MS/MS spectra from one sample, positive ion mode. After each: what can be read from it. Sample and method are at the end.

MsmsSpectrum(SpectrumId="F1", PrecMz=287.1711, Z="1+", m_z=np.array([70.0653, 84.0808, 123.0441, 127.0390, 135.0443, 135.0917, 138.0914, 139.0392, 151.0387, 180.1130, 181.0996, 197.1398, 241.1294, 259.0760]), y=np.array([244, 165, 199, 161, 260, 544, 797, 173, 166, 377, 230, 741, 999, 227]), ann=["C4H8N+", "C5H10N+", "C7H7O2+", "C6H7O3+", "C8H7O2+", "C8H11N2+", "C8H12NO+", "C7H7O3+", "C8H7O3+", "C9H14N3O+", "", "C9H17N4O+", "C10H17N4O3+", ""])
Result: Likely formula C12H22N4O4 ([M+H]+, ion C12H23N4O4+). Likely class: Carboxylic acids and derivatives. A better scan would help confirm this. Confidence 0.81. Retention time: 0.6 min.
Ranked candidates for C12H22N4O4 [M+H]+: 10% CC(=O)CCCC(=O)NC(CCCNC(=N)N)C(=O)O (in silico); 90% not listed

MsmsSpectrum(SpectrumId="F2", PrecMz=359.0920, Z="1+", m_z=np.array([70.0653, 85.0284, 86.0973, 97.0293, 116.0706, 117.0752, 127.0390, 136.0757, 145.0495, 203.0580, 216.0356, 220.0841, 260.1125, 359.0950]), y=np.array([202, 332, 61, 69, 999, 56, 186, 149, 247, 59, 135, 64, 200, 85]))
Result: Small ions: 116.0706 C5H10NO2+, 97.0293 C5H5O2+, 86.0973 C5H12N+, 85.0284 C4H5O2+, 70.0653 C4H8N+. Retention time: 0.6 min.

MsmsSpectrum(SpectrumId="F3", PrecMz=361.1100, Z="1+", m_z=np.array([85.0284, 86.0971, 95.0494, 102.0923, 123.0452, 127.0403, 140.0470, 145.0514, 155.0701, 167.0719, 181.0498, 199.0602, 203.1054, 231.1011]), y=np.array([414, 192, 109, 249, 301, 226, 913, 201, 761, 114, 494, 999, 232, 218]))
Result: Small ions: 123.0452 C7H7O2+, 102.0923 C5H12NO+, 86.0971 C5H12N+, 85.0284 C4H5O2+. Retention time: 0.8 min.

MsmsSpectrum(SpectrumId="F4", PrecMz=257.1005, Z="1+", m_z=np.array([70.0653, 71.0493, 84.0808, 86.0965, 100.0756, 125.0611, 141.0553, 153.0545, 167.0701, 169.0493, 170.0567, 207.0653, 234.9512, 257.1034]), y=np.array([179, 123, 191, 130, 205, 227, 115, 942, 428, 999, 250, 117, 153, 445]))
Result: Small ions: 86.0965 C5H12N+, 84.0808 C5H10N+, 70.0653 C4H8N+. Retention time: 0.5 min.

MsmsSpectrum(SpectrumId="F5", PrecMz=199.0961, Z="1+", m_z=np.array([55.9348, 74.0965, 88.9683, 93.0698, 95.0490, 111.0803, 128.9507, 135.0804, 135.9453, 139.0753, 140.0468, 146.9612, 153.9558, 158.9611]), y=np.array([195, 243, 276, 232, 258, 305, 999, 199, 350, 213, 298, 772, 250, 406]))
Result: Composition C10H15O4+; not identified further. A better scan would help confirm this. Some main peaks are unassigned, so the spectrum may be mixed. Retention time: 1.6 min.

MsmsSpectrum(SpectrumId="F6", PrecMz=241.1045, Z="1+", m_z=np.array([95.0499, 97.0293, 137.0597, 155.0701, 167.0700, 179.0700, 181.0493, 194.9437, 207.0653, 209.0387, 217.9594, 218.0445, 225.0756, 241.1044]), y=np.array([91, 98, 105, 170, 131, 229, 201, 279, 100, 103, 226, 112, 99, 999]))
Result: Not annotated. Retention time: 0.7 min.

MsmsSpectrum(SpectrumId="F7", PrecMz=203.1387, Z="1+", m_z=np.array([85.0284, 86.0600, 86.0964, 88.0392, 97.0283, 99.0076, 99.0439, 128.9508, 132.1020, 144.1019, 146.9612, 158.1196, 163.9400, 181.9509]), y=np.array([441, 332, 728, 901, 428, 256, 452, 394, 999, 307, 305, 272, 390, 252]), ann=["C4H5O2+", "C4H8NO+", "C5H12N+", "C3H6NO2+", "C5H5O2+", "C4H3O3+", "C5H7O2+", "", "C6H14NO2+", "C7H14NO2+", "", "", "", ""])
Result: Likely formula C9H18N2O3 ([M+H]+, ion C9H19N2O3+). Confidence 0.86. Retention time: 0.5 min.
Ranked candidates for C9H18N2O3 [M+H]+: 22% Ala-Leu, CC(C)CC(NC(=O)C(C)N)C(=O)O; 9% Ala-Ile, CCC(C)C(NC(=O)C(C)N)C(=O)O; 7% H-Beta-Ala-Leu-OH, CC(C)CC(NC(=O)CCN)C(=O)O; 62% not listed

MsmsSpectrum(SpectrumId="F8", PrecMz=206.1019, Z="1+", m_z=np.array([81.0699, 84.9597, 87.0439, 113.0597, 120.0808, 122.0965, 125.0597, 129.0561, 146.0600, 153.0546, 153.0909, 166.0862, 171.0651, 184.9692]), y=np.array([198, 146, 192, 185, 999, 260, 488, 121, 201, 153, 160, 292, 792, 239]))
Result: Likely formula C8H12O5 ([M+NH4]+, ion C8H16NO5+). Retention time: 0.5 min.

MsmsSpectrum(SpectrumId="F9", PrecMz=190.0713, Z="1+", m_z=np.array([84.0444, 85.0284, 86.0964, 98.0963, 102.0549, 105.9629, 128.9507, 130.0499, 144.1019, 145.1055, 146.9612, 148.0604, 160.0755, 162.0547]), y=np.array([227, 114, 108, 134, 188, 84, 171, 844, 999, 88, 142, 135, 123, 105]), ann=["C4H6NO+", "C4H5O2+", "", "", "C4H8NO2+", "", "", "C5H8NO3+", "", "", "", "C5H10NO4+", "", ""])
Result: Composition C7H12NO5+; not identified further. Confidence 1.00. Retention time: 0.4 min.

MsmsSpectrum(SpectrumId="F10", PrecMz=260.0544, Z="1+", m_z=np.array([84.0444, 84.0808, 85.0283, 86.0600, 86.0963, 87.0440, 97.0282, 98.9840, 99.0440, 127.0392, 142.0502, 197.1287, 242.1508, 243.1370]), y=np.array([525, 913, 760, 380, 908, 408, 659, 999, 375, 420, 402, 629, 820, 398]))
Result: Small ions: 142.0502 C6H8NO3+, 87.0440 C4H7O2+, 86.0600 C4H8NO+, 85.0283 C4H5O2+, 84.0444 C4H6NO+. Retention time: 0.4 min.

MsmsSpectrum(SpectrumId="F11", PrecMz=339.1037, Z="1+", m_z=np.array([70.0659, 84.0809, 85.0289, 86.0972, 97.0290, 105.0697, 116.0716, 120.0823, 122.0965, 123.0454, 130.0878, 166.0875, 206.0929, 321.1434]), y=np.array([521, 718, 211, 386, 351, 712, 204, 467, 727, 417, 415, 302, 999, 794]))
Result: Small ions: 166.0875 C9H12NO2+, 122.0965 C8H12N+, 116.0716 C5H10NO2+, 105.0697 C8H9+, 97.0290 C5H5O2+, 86.0972 C5H12N+, 85.0289 C4H5O2+, 84.0809 C5H10N+, 70.0659 C4H8N+. Retention time: 0.5 min.

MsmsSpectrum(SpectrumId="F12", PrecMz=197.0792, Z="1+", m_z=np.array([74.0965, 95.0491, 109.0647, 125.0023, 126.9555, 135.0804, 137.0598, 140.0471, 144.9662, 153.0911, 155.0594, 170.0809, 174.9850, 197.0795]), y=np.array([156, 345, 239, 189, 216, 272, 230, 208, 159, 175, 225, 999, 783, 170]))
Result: Composition C10H13O4+; not identified further. A better scan would help confirm this. Some main peaks are unassigned, so the spectrum may be mixed. Retention time: 1.0 min.

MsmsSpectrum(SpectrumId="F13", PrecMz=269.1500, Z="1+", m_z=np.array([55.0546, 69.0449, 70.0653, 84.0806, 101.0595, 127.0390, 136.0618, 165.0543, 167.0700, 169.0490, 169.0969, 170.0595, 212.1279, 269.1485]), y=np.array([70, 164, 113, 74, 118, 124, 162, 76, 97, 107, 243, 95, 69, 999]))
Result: Candidate ion formulas, none certain: C13H21N2O4+ (96% of fragment height). Small ions: 84.0806 C5H10N+, 70.0653 C4H8N+, 69.0449 C3H5N2+, 55.0546 C4H7+. Retention time: 0.5 min.

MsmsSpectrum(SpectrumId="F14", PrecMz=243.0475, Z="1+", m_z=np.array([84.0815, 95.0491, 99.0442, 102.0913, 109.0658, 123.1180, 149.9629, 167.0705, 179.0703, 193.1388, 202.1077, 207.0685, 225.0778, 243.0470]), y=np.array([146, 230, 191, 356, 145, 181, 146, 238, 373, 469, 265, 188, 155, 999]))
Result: Unknown. Retention time: 0.7 min.

MsmsSpectrum(SpectrumId="F15", PrecMz=188.1279, Z="1+", m_z=np.array([81.0699, 86.0600, 86.0964, 90.0548, 95.0490, 99.0439, 125.0597, 130.0499, 132.1019, 142.0862, 142.1226, 143.1195, 144.1019, 162.0547]), y=np.array([168, 304, 443, 171, 301, 999, 336, 176, 179, 153, 561, 226, 167, 156]), ann=["C6H9+", "C4H8NO+", "C5H12N+", "C3H8NO2+", "C6H7O+", "C5H7O2+", "C7H9O2+", "C5H8NO3+", "C6H14NO2+", "C7H12NO2+", "C8H16NO+", "", "C7H14NO2+", ""])
Result: Likely formula C9H17NO3 ([M+H]+, ion C9H18NO3+). Confidence 0.79. Retention time: 0.5 min.

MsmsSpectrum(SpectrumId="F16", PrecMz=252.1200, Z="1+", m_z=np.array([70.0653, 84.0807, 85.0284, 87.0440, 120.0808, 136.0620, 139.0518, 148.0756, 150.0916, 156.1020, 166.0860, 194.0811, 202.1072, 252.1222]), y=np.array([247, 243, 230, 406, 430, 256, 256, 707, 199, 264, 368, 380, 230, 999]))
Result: Small ions: 87.0440 C4H7O2+, 85.0284 C4H5O2+, 84.0807 C5H10N+, 70.0653 C4H8N+. Retention time: 0.4 min.

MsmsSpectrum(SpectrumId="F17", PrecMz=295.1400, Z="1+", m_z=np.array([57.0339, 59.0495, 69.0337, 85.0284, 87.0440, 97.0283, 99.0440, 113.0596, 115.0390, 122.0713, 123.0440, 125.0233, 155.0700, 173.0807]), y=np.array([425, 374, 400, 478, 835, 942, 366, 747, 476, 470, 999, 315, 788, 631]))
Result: Candidate ion formulas, none certain: C13H19N4O4+ (88% of fragment height). Small ions: 115.0390 C5H7O3+, 87.0440 C4H7O2+, 85.0284 C4H5O2+, 59.0495 C3H7O+, 57.0339 C3H5O+. Retention time: 0.4 min.

MsmsSpectrum(SpectrumId="F18", PrecMz=638.2900, Z="1+", m_z=np.array([59.0497, 85.0283, 97.0283, 98.0322, 113.0604, 117.0554, 120.0816, 127.0401, 143.0702, 144.0751, 185.0809, 203.0915, 221.1047, 447.3493]), y=np.array([47, 464, 847, 45, 76, 37, 38, 79, 999, 76, 144, 210, 47, 45]), ann=["C3H7O+", "C4H5O2+", "C5H5O2+", "", "C6H9O2+", "", "", "C6H7O3+", "C7H11O3+", "", "C9H13O4+", "C9H15O5+", "", ""])
Result: Likely formula C24H44O18 ([M+NH4]+, ion C24H48NO18+). Likely class: Organooxygen compounds. Confidence 0.89. Retention time: 0.4 min.

MsmsSpectrum(SpectrumId="F19", PrecMz=208.0605, Z="1+", m_z=np.array([87.0440, 122.0964, 162.0548, 163.0583, 190.0498]), y=np.array([58, 89, 999, 114, 68]), ann=["C4H7O2+", "", "C9H8NO2+", "", "C10H8NO3+"])
Result: Likely formula C10H9NO4 ([M+H]+, ion C10H10NO4+). Confidence 0.90. Retention time: 0.6 min.

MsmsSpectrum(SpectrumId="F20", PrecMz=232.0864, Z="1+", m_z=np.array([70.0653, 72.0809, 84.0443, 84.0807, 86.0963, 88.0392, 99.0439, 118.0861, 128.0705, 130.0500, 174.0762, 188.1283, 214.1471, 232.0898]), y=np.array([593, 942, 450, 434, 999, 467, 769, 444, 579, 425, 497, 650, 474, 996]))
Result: Small ions: 118.0861 C5H12NO2+, 88.0392 C3H6NO2+, 86.0963 C5H12N+, 84.0807 C5H10N+, 84.0443 C4H6NO+, 72.0809 C4H10N+, 70.0653 C4H8N+. Retention time: 0.4 min.

MsmsSpectrum(SpectrumId="F21", PrecMz=246.1330, Z="1+", m_z=np.array([86.0236, 86.0963, 99.0438, 119.0854, 123.0803, 125.0596, 132.0292, 153.0908, 165.0909, 171.0650, 193.0859, 195.1014, 211.0964, 213.1120]), y=np.array([208, 445, 256, 220, 226, 277, 478, 857, 244, 495, 617, 393, 792, 999]), ann=["", "", "C5H7O2+", "C9H11+", "", "C7H9O2+", "", "C9H13O2+", "C10H13O2+", "C8H11O4+", "C11H13O3+", "", "C11H15O4+", ""])
Result: Composition C11H20NO5+; not identified further. Confidence 1.00. Retention time: 1.5 min.

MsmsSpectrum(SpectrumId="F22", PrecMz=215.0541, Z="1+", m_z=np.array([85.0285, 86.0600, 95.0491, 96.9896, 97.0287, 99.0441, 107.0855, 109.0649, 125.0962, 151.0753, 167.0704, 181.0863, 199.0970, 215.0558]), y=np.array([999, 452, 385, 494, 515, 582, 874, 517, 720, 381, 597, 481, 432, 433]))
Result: Small ions: 85.0285 C4H5O2+. Retention time: 0.6 min.

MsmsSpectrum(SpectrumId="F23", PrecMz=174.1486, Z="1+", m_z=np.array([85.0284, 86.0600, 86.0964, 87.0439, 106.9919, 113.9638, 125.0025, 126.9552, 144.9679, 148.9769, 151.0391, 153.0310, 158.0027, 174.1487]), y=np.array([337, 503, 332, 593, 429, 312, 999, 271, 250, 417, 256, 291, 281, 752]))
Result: Likely formula C9H19NO2 ([M+H]+, ion C9H20NO2+). Some main peaks are unassigned, so the spectrum may be mixed. Retention time: 0.8 min.

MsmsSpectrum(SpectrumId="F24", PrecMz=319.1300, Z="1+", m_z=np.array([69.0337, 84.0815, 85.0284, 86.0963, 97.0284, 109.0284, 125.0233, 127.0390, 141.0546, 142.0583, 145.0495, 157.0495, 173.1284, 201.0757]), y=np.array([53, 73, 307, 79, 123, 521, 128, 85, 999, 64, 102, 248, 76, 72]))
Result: Candidate ion formulas, none certain: C16H19N2O5+ (96% of fragment height). Small ions: 86.0963 C5H12N+, 85.0284 C4H5O2+, 84.0815 C5H10N+. Retention time: 0.4 min.

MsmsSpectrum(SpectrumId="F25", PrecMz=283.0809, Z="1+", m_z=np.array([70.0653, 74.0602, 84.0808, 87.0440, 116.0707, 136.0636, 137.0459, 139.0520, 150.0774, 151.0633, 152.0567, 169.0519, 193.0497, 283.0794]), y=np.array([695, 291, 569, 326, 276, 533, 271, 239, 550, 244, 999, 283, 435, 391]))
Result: Small ions: 116.0707 C5H10NO2+, 87.0440 C4H7O2+, 74.0602 C3H8NO+, 70.0653 C4H8N+. Retention time: 0.4 min.

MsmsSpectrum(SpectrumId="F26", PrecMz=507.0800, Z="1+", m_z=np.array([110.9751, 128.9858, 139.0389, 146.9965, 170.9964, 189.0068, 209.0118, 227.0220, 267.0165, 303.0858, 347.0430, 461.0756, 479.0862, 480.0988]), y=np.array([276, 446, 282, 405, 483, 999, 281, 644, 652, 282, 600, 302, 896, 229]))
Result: Likely metal adduct ion. Confidence 0.75. Retention time: 1.3 min.

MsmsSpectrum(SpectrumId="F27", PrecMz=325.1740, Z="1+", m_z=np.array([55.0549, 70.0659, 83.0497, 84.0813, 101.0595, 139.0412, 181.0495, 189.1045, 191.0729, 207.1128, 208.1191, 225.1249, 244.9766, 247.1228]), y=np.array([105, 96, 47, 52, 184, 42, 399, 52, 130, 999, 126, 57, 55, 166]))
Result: Small ions: 84.0813 C5H10N+, 70.0659 C4H8N+, 55.0549 C4H7+. Retention time: 1.4 min.

MsmsSpectrum(SpectrumId="F28", PrecMz=552.2064, Z="1+", m_z=np.array([123.0456, 139.0399, 151.0391, 165.0552, 181.0526, 211.0995, 303.0852, 304.0884, 305.0933, 317.1053]), y=np.array([98, 56, 253, 56, 31, 104, 999, 244, 32, 33]), ann=["", "C7H7O3+", "C8H7O3+", "C9H9O3+", "", "", "C16H15O6+", "", "", ""])
Result: Best ion formula, uncertain: C26H34NO12+. Confidence 0.83. Retention time: 1.4 min.

MsmsSpectrum(SpectrumId="F29", PrecMz=435.1296, Z="1+", m_z=np.array([123.0439, 127.0397, 139.0389, 147.0461, 151.0388, 155.0724, 165.0548, 181.0520, 193.0515, 239.0943, 285.0783, 303.0532, 303.0848, 304.0943]), y=np.array([271, 31, 180, 47, 464, 31, 172, 102, 56, 136, 33, 62, 999, 173]), ann=["C7H7O2+", "", "C7H7O3+", "", "C8H7O3+", "", "C9H9O3+", "", "", "", "", "", "C16H15O6+", ""])
Result: Likely formula C21H22O10 ([M+H]+, ion C21H23O10+). Confidence 0.84. Retention time: 1.1 min.
Ranked candidates for C21H22O10 [M+H]+: 10% OCC1OC2(Cc3c(cc(O)c4c3OC(c3ccc(O)c(O)c3)C(O)C4)O2)C(O)C1O; 8% Oc1ccc(C2Oc3c(c(O)cc4c3CC3(OCC(O)C(O)C3O)O4)CC2O)cc1O; 82% not listed

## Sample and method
Species: Homo sapiens
MS platform: Q Exactive
Preparation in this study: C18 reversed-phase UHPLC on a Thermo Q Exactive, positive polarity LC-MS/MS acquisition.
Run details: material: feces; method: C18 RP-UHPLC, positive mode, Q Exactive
Study: ONR HumanStudy
